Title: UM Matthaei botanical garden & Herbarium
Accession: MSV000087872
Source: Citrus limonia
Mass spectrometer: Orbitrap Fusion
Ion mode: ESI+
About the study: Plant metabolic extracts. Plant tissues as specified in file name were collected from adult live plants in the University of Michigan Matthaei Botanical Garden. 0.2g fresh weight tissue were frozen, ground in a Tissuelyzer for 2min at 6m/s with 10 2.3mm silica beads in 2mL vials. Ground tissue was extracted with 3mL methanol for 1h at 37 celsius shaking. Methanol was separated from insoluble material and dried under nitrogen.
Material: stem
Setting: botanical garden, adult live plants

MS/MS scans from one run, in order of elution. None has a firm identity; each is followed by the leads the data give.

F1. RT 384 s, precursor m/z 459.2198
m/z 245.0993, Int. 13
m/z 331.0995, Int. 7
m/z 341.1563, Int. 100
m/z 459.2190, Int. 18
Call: Formula candidates: C20H36NaO10+ (score 0.66, explains 84%); C26H35O5S+ (score 0.31, explains 84%). The first would be C20H36O10 as [M+Na]+. Assuming C20H36NaO10+: fragment formulas: 341.1563 C15H26NaO7+, 331.0995 C12H20NaO9+, 245.0993 C9H18NaO6+.

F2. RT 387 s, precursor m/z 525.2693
m/z 85.0287, Int. 5 = C4H5O2+
m/z 93.0703, Int. 5 = C7H9+
m/z 97.0651, Int. 9 = C6H9O+
m/z 113.0963, Int. 7 = C7H13O+
m/z 121.1008, Int. 18 = C9H13+
m/z 123.1165, Int. 7 = C9H15+
m/z 127.0392, Int. 6 = C6H7O3+
m/z 133.1012, Int. 18 = C10H13+
m/z 135.1165, Int. 5 = C10H15+
m/z 137.0959, Int. 16 = C9H13O+
m/z 149.1328, Int. 5 = C11H17+
m/z 151.1116, Int. 9 = C10H15O+
m/z 175.1474, Int. 18 = C13H19+
m/z 203.1422, Int. 9
m/z 207.0649, Int. 8 = C11H11O4+
m/z 217.1584, Int. 7 = C15H21O+
m/z 259.2047, Int. 39
m/z 277.2158, Int. 100 = C18H29O2+
Call: Ion formula probably C27H41O10+. Another ion of the same compound would help confirm this.

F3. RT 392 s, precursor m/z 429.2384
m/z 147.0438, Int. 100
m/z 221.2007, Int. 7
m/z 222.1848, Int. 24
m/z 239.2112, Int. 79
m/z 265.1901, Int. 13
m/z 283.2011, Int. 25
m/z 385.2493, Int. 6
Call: Formula candidates: C24H33N2O5+ (score 0.48, explains 65%).

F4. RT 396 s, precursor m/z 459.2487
m/z 145.0282, Int. 7 = C9H5O2+
m/z 177.0542, Int. 100 = C10H9O3+
m/z 222.1847, Int. 9 = C14H24NO+
m/z 239.2112, Int. 32 = C14H27N2O+
m/z 265.1901, Int. 6
m/z 283.2009, Int. 10
Call: Ion C25H35N2O6+, likely [M+H]+ of C25H34N2O6; structure open.

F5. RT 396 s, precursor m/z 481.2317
m/z 297.0949, Int. 4
m/z 367.1614, Int. 13
m/z 437.2403, Int. 100 = C24H34N2NaO4+ (CO2 lost)
m/z 481.2382, Int. 17
Call: Ion C25H34N2NaO6+, likely [M+Na]+ of C25H34N2O6; structure open. Another ion of the same compound would help confirm this.

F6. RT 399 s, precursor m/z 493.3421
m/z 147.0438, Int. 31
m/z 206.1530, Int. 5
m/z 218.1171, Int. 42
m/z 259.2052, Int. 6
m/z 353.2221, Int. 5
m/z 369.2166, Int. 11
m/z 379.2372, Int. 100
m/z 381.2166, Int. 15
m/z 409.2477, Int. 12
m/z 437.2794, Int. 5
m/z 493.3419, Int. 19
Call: Formula candidates: C31H45N2O3+ (score 0.74, explains 83%). The first would be C31H44N2O3 as [M+H]+. Assuming C31H45N2O3+: fragment formulas: 437.2794 C27H37N2O3+, 409.2477 C25H33N2O3+, 381.2166 C23H29N2O3+, 379.2372 C24H31N2O2+, 369.2166 C22H29N2O3+, 353.2221 C22H29N2O2+, 259.2052 C18H27O+, 218.1171 C13H16NO2+, 147.0438 C9H7O2+.

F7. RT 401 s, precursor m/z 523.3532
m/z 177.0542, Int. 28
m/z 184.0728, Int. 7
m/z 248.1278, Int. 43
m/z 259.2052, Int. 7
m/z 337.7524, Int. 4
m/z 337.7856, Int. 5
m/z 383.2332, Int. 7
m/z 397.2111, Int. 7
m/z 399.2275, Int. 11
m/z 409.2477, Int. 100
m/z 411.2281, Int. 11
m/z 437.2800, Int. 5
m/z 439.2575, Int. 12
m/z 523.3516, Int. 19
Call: Formula candidates: C32H47N2O4+ (score 0.16, explains 60%).

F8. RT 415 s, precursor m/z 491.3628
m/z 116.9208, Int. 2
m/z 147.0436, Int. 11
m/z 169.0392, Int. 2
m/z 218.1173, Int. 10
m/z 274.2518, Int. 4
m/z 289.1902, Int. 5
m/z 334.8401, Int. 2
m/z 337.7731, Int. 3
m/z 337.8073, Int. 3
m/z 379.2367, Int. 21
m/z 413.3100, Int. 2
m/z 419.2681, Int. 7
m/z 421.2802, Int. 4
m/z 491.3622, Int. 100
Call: Ion formula probably C32H47N2O2+.

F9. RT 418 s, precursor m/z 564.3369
m/z 55.0550, Int. 63 = C4H7+
m/z 57.0706, Int. 7 = C4H9+
m/z 73.0653, Int. 88 = C4H9O+
m/z 83.0494, Int. 7 = C5H7O+
m/z 93.0703, Int. 42 = C7H9+
m/z 95.0856, Int. 8 = C7H11+
m/z 97.0287, Int. 9 = C5H5O2+
m/z 107.0856, Int. 62 = C8H11+
m/z 111.0441, Int. 46 = C6H7O2+
m/z 129.1273, Int. 100 = C8H17O+
m/z 135.1166, Int. 65 = C10H15+
m/z 141.0546, Int. 10 = C7H9O3+
m/z 159.0650, Int. 27 = C7H11O4+
m/z 213.0394, Int. 15 = C9H9O6+
m/z 231.0491, Int. 42
m/z 249.0588, Int. 9
m/z 343.0991, Int. 9
m/z 395.2989, Int. 9
Call: Ion formula probably C27H50NO11+.

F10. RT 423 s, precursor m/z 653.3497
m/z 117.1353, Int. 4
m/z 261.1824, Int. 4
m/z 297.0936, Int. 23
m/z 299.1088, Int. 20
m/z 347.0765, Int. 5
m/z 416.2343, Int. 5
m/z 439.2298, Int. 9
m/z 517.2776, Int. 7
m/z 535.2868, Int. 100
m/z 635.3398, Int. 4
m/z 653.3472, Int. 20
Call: Not annotated.

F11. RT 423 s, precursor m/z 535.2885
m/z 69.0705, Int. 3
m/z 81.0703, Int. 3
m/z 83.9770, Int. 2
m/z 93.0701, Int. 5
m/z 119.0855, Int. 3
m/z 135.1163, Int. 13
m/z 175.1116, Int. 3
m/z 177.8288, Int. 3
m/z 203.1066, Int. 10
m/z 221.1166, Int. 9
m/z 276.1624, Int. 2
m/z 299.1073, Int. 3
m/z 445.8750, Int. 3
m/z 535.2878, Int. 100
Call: Low-mass fragments fit 119.0855 C9H11+, 93.0701 C7H9+, 81.0703 C6H9+, 69.0705 C5H9+.

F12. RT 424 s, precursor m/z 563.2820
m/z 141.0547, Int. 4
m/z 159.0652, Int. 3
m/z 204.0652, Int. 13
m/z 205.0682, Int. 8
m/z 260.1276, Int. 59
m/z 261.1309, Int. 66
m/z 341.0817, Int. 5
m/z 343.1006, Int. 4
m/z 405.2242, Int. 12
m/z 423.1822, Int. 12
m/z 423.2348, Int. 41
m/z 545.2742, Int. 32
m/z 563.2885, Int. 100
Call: Low-mass fragments fit 141.0547 C7H9O3+.

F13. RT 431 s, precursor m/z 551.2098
m/z 281.0995, Int. 11 = C12H18NaO6+
m/z 337.0882, Int. 17
m/z 405.0776, Int. 6
m/z 423.0893, Int. 6 = C17H20NaO11+
m/z 433.1461, Int. 100 = C20H26NaO9+
m/z 551.2093, Int. 19 = C25H36NaO12+ (precursor)
Call: Ion formula probably C25H36NaO12+.

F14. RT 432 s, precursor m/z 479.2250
m/z 132.0706, Int. 4
m/z 203.0519, Int. 8 = C6H12NaO6+
m/z 259.1149, Int. 74 = C10H20NaO6+
m/z 339.1771, Int. 34 = C16H28NaO6+
m/z 341.0851, Int. 7 = C13H18NaO9+
m/z 343.0994, Int. 16 = C13H20NaO9+
m/z 352.8683, Int. 4
m/z 479.2248, Int. 100 = C23H36NaO9+ (precursor)
Call: Ion C23H36NaO9+, likely [M+Na]+ of C23H36O9; structure open. Another ion of the same compound would help confirm this.

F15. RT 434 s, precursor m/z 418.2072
m/z 55.0550, Int. 49 = C4H7+
m/z 73.0653, Int. 58 = C4H9O+
m/z 84.0448, Int. 100 = C4H6NO+
m/z 85.0289, Int. 7 = C4H5O2+
m/z 97.0651, Int. 15 = C6H9O+
m/z 103.0392, Int. 13 = C4H7O3+
m/z 126.0549, Int. 26 = C6H8NO2+
m/z 129.1273, Int. 33 = C8H17O+
m/z 186.0758, Int. 9 = C8H12NO4+
m/z 199.0959, Int. 5 = C10H15O4+
m/z 204.0865, Int. 30 = C8H14NO5+
m/z 223.0962, Int. 8 = C12H15O4+
m/z 272.0764, Int. 7 = C11H14NO7+
m/z 300.1430, Int. 14
m/z 332.2949, Int. 8
m/z 387.6768, Int. 6
m/z 388.1794, Int. 8
m/z 418.2092, Int. 18 = C19H32NO9+ (precursor)
Call: Ion formula probably C19H32NO9+.

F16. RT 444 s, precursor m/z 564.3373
m/z 55.0549, Int. 9 = C4H7+
m/z 71.0497, Int. 7 = C4H7O+
m/z 73.0653, Int. 18 = C4H9O+
m/z 81.0702, Int. 4 = C6H9+
m/z 93.0702, Int. 4 = C7H9+
m/z 111.0440, Int. 4 = C6H7O2+
m/z 129.1273, Int. 28 = C8H17O+
m/z 135.1166, Int. 14 = C10H15+
m/z 153.1271, Int. 100 = C10H17O+
m/z 231.0486, Int. 5
m/z 249.0602, Int. 4 = C9H13O8+
Call: Ion C27H50NO11+, likely [M+NH4]+ of C27H46O11; structure open.

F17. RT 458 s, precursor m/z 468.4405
m/z 62.0607, Int. 6 = C2H8NO+
m/z 85.0652, Int. 3 = C5H9O+
m/z 102.0918, Int. 2 = C5H12NO+
m/z 123.1168, Int. 2 = C9H15+
m/z 311.2936, Int. 16
m/z 328.3201, Int. 11
m/z 368.3517, Int. 57 = C23H46NO2+
m/z 468.4403, Int. 100 = C29H58NO3+ (precursor)
Call: [M+H]+ of C29H57NO3; probably CCCCCCCCCCCCCCCCCC(=O)OCCN1C(C)(C)CC(O)CC1(C)C or a near isomer. Likely class: Fatty Acyls.
Ranked candidates for C29H57NO3 [M+H]+: CCCCCCCCCCCCCCCCCC(=O)OCCN1C(C)(C)CC(O)CC1(C)C, p=71%; other, p=29%

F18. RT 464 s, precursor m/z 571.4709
m/z 55.0550, Int. 19 = C4H7+
m/z 57.0705, Int. 18 = C4H9+
m/z 67.0548, Int. 19 = C5H7+
m/z 69.0704, Int. 38 = C5H9+
m/z 71.0861, Int. 11 = C5H11+
m/z 79.0547, Int. 17 = C6H7+
m/z 81.0703, Int. 27 = C6H9+
m/z 83.0859, Int. 40 = C6H11+
m/z 93.0702, Int. 28 = C7H9+
m/z 95.0859, Int. 27 = C7H11+
m/z 97.1015, Int. 43 = C7H13+
m/z 107.0857, Int. 19 = C8H11+
m/z 109.1013, Int. 11 = C8H13+
m/z 111.1168, Int. 17 = C8H15+
m/z 121.1011, Int. 29 = C9H13+
m/z 133.1012, Int. 10 = C10H13+
m/z 135.1167, Int. 18 = C10H15+
m/z 571.4715, Int. 100 = C37H63O4+ (precursor)
Call: Ion formula probably C37H63O4+.

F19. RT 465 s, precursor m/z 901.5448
m/z 545.2177, Int. 10 = C33H29N4O4+
m/z 547.2313, Int. 4
m/z 563.2278, Int. 60 = C33H31N4O5+
m/z 591.2219, Int. 11
m/z 605.2379, Int. 19
m/z 622.2403, Int. 19
m/z 623.2487, Int. 100 = C35H35N4O7+
m/z 901.5455, Int. 9 = C55H73N4O7+ (precursor)
Call: [M+H]+ of C55H72N4O7; a weak lead is C=CC1=C(C)C2=NC1=CC1=NC(=C(CC)C1=CO)C=c1[nH]c3c(c1C)C(=O)C(O)(C(=O)OC)C=3C1=NC(=C2)C(C)C1CCC(=O)OCC=C(C)CCCC(C)CCCC(C)CCCC(C)C or something close to it.
Ranked candidates for C55H72N4O7 [M+H]+: C=CC1=C(C)C2=NC1=CC1=NC(=C(CC)C1=CO)C=c1[nH]c3c(c1C)C(=O)C(O)(C(=O)OC)C=3C1=NC(=C2)C(C)C1CCC(=O)OCC=C(C)CCCC(C)CCCC(C)CCCC(C)C, p=51%; other, p=49%

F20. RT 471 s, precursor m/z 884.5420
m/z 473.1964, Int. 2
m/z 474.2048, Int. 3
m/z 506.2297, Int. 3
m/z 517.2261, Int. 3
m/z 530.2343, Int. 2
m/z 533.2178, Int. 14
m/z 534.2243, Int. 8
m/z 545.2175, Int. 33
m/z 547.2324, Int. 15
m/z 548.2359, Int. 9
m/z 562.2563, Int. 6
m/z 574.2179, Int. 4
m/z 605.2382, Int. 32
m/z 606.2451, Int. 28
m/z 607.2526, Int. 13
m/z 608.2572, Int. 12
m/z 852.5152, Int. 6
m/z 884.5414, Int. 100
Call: Ion formula probably C55H71N4O6+. What was isolated is the M+1 isotope of that ion.

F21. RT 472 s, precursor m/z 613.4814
m/z 67.0547, Int. 11 = C5H7+
m/z 81.0704, Int. 17 = C6H9+
m/z 95.0859, Int. 17 = C7H11+
m/z 109.1012, Int. 14 = C8H13+
m/z 121.1012, Int. 13 = C9H13+
m/z 123.1169, Int. 10 = C9H15+
m/z 135.1166, Int. 13 = C10H15+
m/z 147.1165, Int. 9 = C11H15+
m/z 149.1324, Int. 9 = C11H17+
m/z 159.1162, Int. 8 = C12H15+
m/z 161.1325, Int. 9 = C12H17+
m/z 173.1322, Int. 9 = C13H17+
m/z 259.2052, Int. 12 = C18H27O+
m/z 261.2206, Int. 15 = C18H29O+
m/z 335.2570, Int. 22
m/z 337.2731, Int. 15 = C21H37O3+
m/z 595.4718, Int. 11 = C39H63O4+ (H2O lost)
m/z 613.4812, Int. 100 = C39H65O5+ (precursor)
Call: The ion is C39H65O5+.

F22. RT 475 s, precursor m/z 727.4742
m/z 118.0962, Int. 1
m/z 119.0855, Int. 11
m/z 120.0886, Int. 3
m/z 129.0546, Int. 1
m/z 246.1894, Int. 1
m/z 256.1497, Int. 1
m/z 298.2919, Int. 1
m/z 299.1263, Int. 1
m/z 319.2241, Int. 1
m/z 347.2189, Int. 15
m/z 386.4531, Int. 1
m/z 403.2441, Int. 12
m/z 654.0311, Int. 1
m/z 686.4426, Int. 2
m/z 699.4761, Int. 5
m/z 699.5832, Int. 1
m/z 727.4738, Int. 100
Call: Low-mass fragments fit 129.0546 C6H9O3+, 119.0855 C9H11+.

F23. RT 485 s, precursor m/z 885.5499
m/z 547.2329, Int. 100 = C33H31N4O4+
m/z 579.2587, Int. 13
m/z 606.2458, Int. 27 = C35H34N4O6+•
m/z 607.2538, Int. 95 = C35H35N4O6+
m/z 857.5544, Int. 6
m/z 885.5484, Int. 13 = C55H73N4O6+ (precursor)
Call: [M+H]+ of C55H72N4O6; a weak lead is Pheophytin-b, C=Cc1c(C)c2cc3nc(c4c5[nH]c(cc6nc(cc1[nH]2)C(C=O)=C6CC)c(C)c5C(=O)C4C(=O)OC)C(CCC(=O)OCC=C(C)CCCC(C)CCCC(C)CCCC(C)C)C3C or something close to it. Likely class: Tetrapyrroles and derivatives.
Ranked candidates for C55H72N4O6 [M+H]+: Pheophytin-b, C=Cc1c(C)c2cc3nc(c4c5[nH]c(cc6nc(cc1[nH]2)C(C=O)=C6CC)c(C)c5C(=O)C4C(=O)OC)C(CCC(=O)OCC=C(C)CCCC(C)CCCC(C)CCCC(C)C)C3C, p=67%; other, p=33%

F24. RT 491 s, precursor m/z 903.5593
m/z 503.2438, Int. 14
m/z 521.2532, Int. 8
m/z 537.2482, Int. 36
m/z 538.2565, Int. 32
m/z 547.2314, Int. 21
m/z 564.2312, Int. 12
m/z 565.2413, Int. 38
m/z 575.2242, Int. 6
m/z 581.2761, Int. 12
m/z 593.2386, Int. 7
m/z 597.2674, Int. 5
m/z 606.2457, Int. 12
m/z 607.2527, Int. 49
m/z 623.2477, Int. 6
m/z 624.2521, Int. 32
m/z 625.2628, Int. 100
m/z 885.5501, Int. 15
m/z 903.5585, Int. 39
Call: Ion formula probably C55H75N4O7+.

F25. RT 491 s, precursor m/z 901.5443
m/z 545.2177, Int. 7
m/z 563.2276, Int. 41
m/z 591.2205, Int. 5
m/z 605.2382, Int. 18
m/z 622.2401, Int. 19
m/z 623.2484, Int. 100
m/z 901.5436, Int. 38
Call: Ion formula probably C55H73N4O7+.
